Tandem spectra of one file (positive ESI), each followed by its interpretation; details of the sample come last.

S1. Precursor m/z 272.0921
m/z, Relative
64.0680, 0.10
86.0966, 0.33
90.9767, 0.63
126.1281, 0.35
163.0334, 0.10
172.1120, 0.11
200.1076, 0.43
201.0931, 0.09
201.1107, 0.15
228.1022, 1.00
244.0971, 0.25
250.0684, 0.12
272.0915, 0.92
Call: Ion formula probably C15H14NO4+. A better scan would help confirm this. RT 3.8 min.
Peak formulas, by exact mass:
172.1120 C12H14N+
200.1076 C13H14NO+
228.1022 C14H14NO2+
244.0971 C14H14NO3+
272.0915 precursor

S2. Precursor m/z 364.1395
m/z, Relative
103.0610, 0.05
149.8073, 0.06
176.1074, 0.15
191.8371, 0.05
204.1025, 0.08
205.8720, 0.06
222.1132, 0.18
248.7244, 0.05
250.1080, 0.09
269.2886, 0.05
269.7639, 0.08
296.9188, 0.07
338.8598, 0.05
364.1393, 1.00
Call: Tentative formulas, best first: C18H22NO7+ 0.21. RT 3.2 min.

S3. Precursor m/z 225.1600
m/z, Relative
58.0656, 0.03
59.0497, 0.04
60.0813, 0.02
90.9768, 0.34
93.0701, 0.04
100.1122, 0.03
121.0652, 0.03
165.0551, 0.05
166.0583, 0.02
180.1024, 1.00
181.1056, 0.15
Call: Ion formula probably C12H21N2O2+. RT 2.7 min.
Peak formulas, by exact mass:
59.0497 C3H7O+
93.0701 C7H9+
180.1024 C10H14NO2+

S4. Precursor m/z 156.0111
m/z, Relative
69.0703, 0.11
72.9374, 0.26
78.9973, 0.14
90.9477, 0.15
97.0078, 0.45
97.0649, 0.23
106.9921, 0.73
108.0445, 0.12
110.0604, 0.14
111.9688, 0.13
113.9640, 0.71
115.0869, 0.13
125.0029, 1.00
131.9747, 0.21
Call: Ion formula probably C6H6NO2S+. This spectrum alone may not be enough to confirm it. Much of the strong signal is not assigned to this ion. RT 2.6 min.

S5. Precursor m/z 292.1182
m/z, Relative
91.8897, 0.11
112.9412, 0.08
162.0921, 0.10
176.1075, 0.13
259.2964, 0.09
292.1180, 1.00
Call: Ion formula probably C15H18NO5+. RT 2.5 min.

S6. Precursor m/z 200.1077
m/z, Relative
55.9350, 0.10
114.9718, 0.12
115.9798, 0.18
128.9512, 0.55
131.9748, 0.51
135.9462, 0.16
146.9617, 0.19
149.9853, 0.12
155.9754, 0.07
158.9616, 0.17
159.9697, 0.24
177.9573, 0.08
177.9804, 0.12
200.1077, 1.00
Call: Likely inorganic or metal-containing ion. RT 1.9 min.
